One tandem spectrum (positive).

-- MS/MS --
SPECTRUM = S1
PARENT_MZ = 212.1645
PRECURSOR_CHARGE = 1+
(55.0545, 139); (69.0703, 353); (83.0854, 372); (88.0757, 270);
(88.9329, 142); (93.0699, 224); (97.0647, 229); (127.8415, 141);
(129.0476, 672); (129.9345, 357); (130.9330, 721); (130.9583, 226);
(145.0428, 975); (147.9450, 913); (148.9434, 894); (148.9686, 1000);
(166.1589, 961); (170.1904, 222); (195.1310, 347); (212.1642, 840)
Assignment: Best ion formula, uncertain: C12H22NO2+. Some main peaks are unassigned, so the spectrum may be mixed. It comes off at 10.2 min.

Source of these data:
Instrument: Q Exactive
Run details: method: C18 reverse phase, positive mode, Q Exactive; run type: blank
Dataset: ONR Primary - Rat - plasma
Repository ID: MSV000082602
